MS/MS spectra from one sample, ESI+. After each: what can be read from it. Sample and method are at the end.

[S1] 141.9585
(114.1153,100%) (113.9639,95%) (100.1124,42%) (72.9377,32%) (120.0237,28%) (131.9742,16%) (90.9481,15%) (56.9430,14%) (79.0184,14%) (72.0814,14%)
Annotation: Likely inorganic or metal-containing ion. Confidence 0.80. RT 2.6 min.

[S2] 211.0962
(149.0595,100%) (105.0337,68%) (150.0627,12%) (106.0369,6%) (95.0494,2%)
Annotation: [M+H]+ of C11H14O4, probably 2-(2-Hydroxyethoxy)ethyl benzoate, O=C(OCCOCCO)c1ccccc1. Class: Benzene and substituted derivatives. Confidence 0.76. RT 3.2 min.
Peak formulas, by exact mass: 105.0337: C7H5O+ benzoyl; 149.0595: C9H9O2+ (*CCOC(=O)c1ccccc1)
Ranked candidates for C11H14O4 [M+H]+: 2-(2-Hydroxyethoxy)ethyl benzoate, O=C(OCCOCCO)c1ccccc1 (0.76); other (0.24)

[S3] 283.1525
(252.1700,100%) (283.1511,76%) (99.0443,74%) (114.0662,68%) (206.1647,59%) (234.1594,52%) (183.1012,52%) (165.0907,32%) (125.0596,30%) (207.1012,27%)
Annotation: Fragments with one fitting formula: 125.0596 C7H9O2+, 114.0662 C4H8N3O+, 99.0443 C5H7O2+. No confident formula. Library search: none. RT 3.0 min.

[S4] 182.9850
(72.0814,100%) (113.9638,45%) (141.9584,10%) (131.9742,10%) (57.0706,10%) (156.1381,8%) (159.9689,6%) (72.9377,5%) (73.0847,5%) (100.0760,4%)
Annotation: Reads as iron adduct ion (FeC5H7N2O2+). Confidence 0.82. RT 3.2 min.

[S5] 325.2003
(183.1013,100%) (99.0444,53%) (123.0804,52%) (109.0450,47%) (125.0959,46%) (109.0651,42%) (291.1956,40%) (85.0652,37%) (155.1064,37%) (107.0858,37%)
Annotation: Tentative composition C18H29O5+. Confidence 0.86. RT 3.5 min.
Peak formulas, by exact mass: 85.0652: C5H9O+; 99.0444: C5H7O2+; 107.0858: C8H11+; 109.0651: C7H9O+; 123.0804: C8H11O+; 125.0959: C8H13O+; 155.1064: C9H15O2+; 183.1013: C10H15O3+
Ranked candidates for C18H28O5 [M+H]+: Hymeglusin, CC(=CC(=O)O)C=C(C)CC(C)CCCCC1OC(=O)C1CO (0.14); CC12CCC(COCCOC(=O)C3CCC4(C)OC4C3)CC1O2 (0.06); other (0.80)

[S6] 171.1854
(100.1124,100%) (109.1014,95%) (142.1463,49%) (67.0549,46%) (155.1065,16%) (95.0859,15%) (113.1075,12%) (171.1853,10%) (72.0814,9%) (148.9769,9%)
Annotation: Likely formula C10H22N2 ([M+H]+, ion C10H23N2+). Confidence 0.84. RT 3.5 min.
Peak formulas, by exact mass: 67.0549: C5H7+; 72.0814: C4H10N+ (loss of C6H13N); 100.1124: C6H14N+ (loss of C4H9N); 113.1075: C6H13N2+ (loss of C4H10); 171.1853: C10H23N2+ precursor

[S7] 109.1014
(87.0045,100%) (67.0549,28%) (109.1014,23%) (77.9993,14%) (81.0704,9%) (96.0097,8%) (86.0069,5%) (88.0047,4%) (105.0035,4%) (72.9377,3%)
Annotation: Ion formula C8H13+; adduct and structure open. A better scan would help confirm this. Some main peaks are unassigned, so the spectrum may be mixed. RT 2.9 min.

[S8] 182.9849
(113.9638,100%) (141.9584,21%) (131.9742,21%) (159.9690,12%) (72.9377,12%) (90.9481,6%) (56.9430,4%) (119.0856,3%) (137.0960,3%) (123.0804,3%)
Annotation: Likely inorganic or metal-containing ion. Confidence 0.80. RT 2.7 min.

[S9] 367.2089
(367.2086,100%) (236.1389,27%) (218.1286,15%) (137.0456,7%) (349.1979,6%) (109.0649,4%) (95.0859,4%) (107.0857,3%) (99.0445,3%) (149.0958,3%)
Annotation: [M+Na]+ of C18H32O6; a weak lead is delta14-9-PhytoF, CCC(O)C=CC(O)C1CC(O)C(CCCCCCCC(=O)O)O1 or something close to it. A better scan would help confirm this. Confidence 0.54. RT 2.9 min.
Peak formulas, by exact mass: 95.0859: C7H11+; 99.0445: C5H7O2+; 107.0857: C8H11+; 109.0649: C7H9O+; 149.0958: C10H13O+; 349.1979: C18H30NaO5+ (loss of H2O); 367.2086: C18H32NaO6+ precursor
Ranked candidates for C18H32O6 [M+Na]+: delta14-9-PhytoF, CCC(O)C=CC(O)C1CC(O)C(CCCCCCCC(=O)O)O1 (0.13); delta10-13-PhytoF, CCC1OC(C(O)C=CC(O)CCCCCCCC(=O)O)CC1O (0.06); delta14-10-PhytoF, CCC(O)C=CC1OC(C(O)CCCCCCCC(=O)O)CC1O (0.06); FA 18:2+4O, CCC(O)C1CC(O)C(C=CC(O)CCCCCCCC(=O)O)O1 (0.05); CCC(O)C1CC(O)C(CC=CCC(O)CCCCCC(=O)O)O1 (0.04); other (0.66)

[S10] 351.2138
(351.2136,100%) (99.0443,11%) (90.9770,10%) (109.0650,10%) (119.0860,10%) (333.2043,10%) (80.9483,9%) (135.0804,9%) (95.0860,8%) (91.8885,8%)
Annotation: Tentative composition C18H32NaO5+. Another ion of the same compound would help confirm this. Confidence 0.83. RT 3.4 min.
Peak formulas, by exact mass: 95.0860: C7H11+; 99.0443: C5H7O2+; 109.0650: C7H9O+; 119.0860: C9H11+; 135.0804: C9H11O+; 333.2043: C18H30NaO4+ (loss of H2O); 351.2136: C18H32NaO5+ precursor

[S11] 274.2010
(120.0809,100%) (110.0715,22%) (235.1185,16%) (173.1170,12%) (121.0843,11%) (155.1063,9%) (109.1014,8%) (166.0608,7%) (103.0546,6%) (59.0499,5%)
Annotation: Tentative composition C14H28NO4+. A better scan would help confirm this. Confidence 0.73. RT 2.7 min.
Peak formulas, by exact mass: 59.0499: C3H7O+; 103.0546: C8H7+; 109.1014: C8H13+; 120.0809: C8H10N+; 155.1063: C9H15O2+; 173.1170: C9H17O3+

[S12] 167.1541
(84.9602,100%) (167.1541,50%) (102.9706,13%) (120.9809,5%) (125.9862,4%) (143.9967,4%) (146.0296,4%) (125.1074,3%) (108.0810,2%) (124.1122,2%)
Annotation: Tentative composition C10H19N2+. This spectrum alone may not be enough to confirm it. Some main peaks are unassigned, so the spectrum may be mixed. RT 3.3 min.

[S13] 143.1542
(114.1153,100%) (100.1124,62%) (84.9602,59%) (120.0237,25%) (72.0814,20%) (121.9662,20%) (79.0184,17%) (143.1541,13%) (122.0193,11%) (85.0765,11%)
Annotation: Likely formula C8H18N2 ([M+H]+, ion C8H19N2+). Confidence 0.74. RT 3.3 min.
Peak formulas, by exact mass: 72.0814: C4H10N+ (loss of C4H9N); 85.0765: C4H9N2+ (loss of C4H10); 100.1124: C6H14N+ (loss of C2H5N); 143.1541: C8H19N2+ precursor

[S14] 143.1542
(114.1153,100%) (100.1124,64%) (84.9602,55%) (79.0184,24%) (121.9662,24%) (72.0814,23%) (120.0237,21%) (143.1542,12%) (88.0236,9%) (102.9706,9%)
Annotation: Likely formula C8H18N2 ([M+H]+, ion C8H19N2+). Confidence 0.73. RT 3.5 min.
Peak formulas, by exact mass: 72.0814: C4H10N+ (loss of C4H9N); 100.1124: C6H14N+ (loss of C2H5N); 143.1542: C8H19N2+ precursor

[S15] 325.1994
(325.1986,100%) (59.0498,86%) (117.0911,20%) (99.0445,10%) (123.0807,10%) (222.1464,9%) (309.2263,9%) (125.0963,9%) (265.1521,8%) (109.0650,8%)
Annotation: Fragments with one fitting formula: 125.0963 C8H13O+, 123.0807 C8H11O+, 117.0911 C6H13O2+, 109.0650 C7H9O+, 99.0445 C5H7O2+. No confident formula. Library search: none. RT 3.1 min.

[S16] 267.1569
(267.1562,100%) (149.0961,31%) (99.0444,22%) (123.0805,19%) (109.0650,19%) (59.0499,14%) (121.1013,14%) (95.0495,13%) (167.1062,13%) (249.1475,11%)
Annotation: Tentative composition C13H24NaO4+. A better scan would help confirm this. Confidence 0.65. RT 2.7 min.
Peak formulas, by exact mass: 59.0499: C3H7O+; 95.0495: C6H7O+; 99.0444: C5H7O2+; 109.0650: C7H9O+; 121.1013: C9H13+; 123.0805: C8H11O+; 149.0961: C10H13O+; 167.1062: C10H15O2+; 267.1562: C13H24NaO4+ precursor

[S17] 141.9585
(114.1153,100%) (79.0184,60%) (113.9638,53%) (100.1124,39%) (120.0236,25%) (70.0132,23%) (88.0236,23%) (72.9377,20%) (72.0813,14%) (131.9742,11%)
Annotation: Reads as iron adduct ion (FeC3H4NO2+). A better scan would help confirm this. Confidence 0.95. RT 3.1 min.

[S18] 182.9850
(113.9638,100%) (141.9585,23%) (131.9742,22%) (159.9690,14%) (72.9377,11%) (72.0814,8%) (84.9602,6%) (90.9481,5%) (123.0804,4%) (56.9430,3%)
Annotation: Likely inorganic or metal-containing ion. Confidence 0.80. RT 3.3 min.

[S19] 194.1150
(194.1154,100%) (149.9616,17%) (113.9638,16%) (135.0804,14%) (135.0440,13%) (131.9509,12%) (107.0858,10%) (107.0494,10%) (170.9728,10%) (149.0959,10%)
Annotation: No confident formula. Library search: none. RT 2.7 min.

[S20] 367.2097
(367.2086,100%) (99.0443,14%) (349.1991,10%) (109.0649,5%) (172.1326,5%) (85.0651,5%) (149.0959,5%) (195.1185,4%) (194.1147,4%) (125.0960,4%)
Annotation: Neutral losses: H2O to 349.1991. Fragments with one fitting formula: 149.0959 C10H13O+, 125.0960 C8H13O+, 109.0649 C7H9O+, 99.0443 C5H7O2+, 85.0651 C5H9O+. No confident formula. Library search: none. RT 3.3 min.

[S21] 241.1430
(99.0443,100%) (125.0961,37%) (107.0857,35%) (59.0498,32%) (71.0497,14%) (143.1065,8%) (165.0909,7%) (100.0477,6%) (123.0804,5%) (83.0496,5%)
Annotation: Likely formula C13H20O4 ([M+H]+, ion C13H21O4+). Confidence 0.86. RT 2.7 min.
Peak formulas, by exact mass: 59.0498: C3H7O+; 71.0497: C4H7O+; 83.0496: C5H7O+; 99.0443: C5H7O2+; 107.0857: C8H11+; 123.0804: C8H11O+; 125.0961: C8H13O+; 143.1065: C8H15O2+ (loss of C5H6O2); 165.0909: C10H13O2+ (loss of C3H8O2)
Ranked candidates for C13H20O4 [M+H]+: 6,6-dimethylundecane-2,5,7,10-tetrone, CC(=O)CCC(=O)C(C)(C)C(=O)CCC(C)=O (in silico) (0.13); tridecane-2,5,9,12-tetrone, CC(=O)CCC(=O)CCCC(=O)CCC(C)=O (0.08); CC12CCC3(OO1)C(C)(C)CCC(=O)C3(C)O2 (0.03); other (0.76)

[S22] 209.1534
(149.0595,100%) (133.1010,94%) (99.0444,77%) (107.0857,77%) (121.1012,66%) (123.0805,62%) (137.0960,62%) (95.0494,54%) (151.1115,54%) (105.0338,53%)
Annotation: Likely formula C13H20O2 ([M+H]+, ion C13H21O2+). Confidence 0.81. RT 2.9 min.
Peak formulas, by exact mass: 95.0494: C6H7O+; 99.0444: C5H7O2+; 105.0338: C7H5O+; 107.0857: C8H11+; 121.1012: C9H13+ (loss of C4H8O2); 123.0805: C8H11O+ (loss of C5H10O); 133.1010: C10H13+ (loss of C3H8O2); 137.0960: C9H13O+ (loss of C4H8O); 151.1115: C10H15O+ (loss of C3H6O)
Ranked candidates for C13H20O2 [M+H]+: CC(=O)C=CC12OC1(C)CCCC2(C)C (0.10); hydroxy-beta-ionone, CC(=O)C=CC1=C(C)CC(O)CC1(C)C (0.06); other (0.84)

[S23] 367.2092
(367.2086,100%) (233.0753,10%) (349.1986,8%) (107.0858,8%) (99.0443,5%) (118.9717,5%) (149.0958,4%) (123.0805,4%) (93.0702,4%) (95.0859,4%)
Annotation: Tentative composition C18H32NaO6+. A better scan would help confirm this. Confidence 0.73. RT 3.1 min.
Peak formulas, by exact mass: 93.0702: C7H9+; 95.0859: C7H11+; 99.0443: C5H7O2+; 107.0858: C8H11+; 123.0805: C8H11O+; 149.0958: C10H13O+; 349.1986: C18H30NaO5+ (loss of H2O); 367.2086: C18H32NaO6+ precursor

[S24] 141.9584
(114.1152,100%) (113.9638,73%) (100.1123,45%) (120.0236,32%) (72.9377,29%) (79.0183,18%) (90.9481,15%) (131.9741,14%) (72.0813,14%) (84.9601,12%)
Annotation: Reads as iron adduct ion (FeC3H4NO2+). Confidence 0.97. RT 2.9 min.

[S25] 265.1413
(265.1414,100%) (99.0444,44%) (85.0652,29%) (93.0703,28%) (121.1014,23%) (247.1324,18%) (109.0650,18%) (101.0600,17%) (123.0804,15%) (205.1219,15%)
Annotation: Neutral losses: H2O to 247.1324. Fragments with one fitting formula: 123.0804 C8H11O+, 121.1014 C9H13+, 109.0650 C7H9O+, 101.0600 C5H9O2+, 99.0444 C5H7O2+, 93.0703 C7H9+, 85.0652 C5H9O+. Candidate ion formulas, none certain: C13H22NaO4+ 0.08. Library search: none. RT 2.7 min.

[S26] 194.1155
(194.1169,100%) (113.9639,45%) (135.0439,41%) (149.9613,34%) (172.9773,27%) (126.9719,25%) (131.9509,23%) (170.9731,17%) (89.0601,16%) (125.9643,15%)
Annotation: Likely inorganic or metal-containing ion. A better scan would help confirm this. Confidence 0.78. RT 3.3 min.

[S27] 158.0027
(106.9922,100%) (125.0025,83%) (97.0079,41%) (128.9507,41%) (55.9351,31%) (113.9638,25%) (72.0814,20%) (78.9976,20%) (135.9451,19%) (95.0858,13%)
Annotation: No confident formula. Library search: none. RT 3.4 min.

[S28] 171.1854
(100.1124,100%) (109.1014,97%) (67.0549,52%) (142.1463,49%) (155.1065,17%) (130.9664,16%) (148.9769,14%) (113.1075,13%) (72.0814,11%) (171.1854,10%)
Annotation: Likely formula C10H22N2 ([M+H]+, ion C10H23N2+). Confidence 0.84. RT 3.3 min.
Peak formulas, by exact mass: 67.0549: C5H7+; 72.0814: C4H10N+ (loss of C6H13N); 100.1124: C6H14N+ (loss of C4H9N); 113.1075: C6H13N2+ (loss of C4H10); 171.1854: C10H23N2+ precursor

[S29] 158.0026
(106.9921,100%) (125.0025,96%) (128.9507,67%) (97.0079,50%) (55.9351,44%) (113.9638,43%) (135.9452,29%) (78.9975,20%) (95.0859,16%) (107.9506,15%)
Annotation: Reads as iron adduct ion (FeC5H10O2+). A better scan would help confirm this. Confidence 0.95. RT 2.9 min.

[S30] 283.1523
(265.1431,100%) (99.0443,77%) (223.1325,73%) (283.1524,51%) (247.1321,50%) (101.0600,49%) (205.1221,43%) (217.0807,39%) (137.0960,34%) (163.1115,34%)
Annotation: Neutral losses: H2O to 265.1431, 2 H2O to 247.1321, C2H4O2 to 223.1325, C6H10O4 to 137.0960. Fragments with one fitting formula: 163.1115 C11H15O+, 137.0960 C9H13O+, 101.0600 C5H9O2+, 99.0443 C5H7O2+. No confident formula. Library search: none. RT 3.3 min.

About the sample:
Sample origin: Homo sapiens
Instrument: Q Exactive
Study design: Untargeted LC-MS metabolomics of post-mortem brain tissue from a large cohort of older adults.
Run details: material: brain tissue
Study: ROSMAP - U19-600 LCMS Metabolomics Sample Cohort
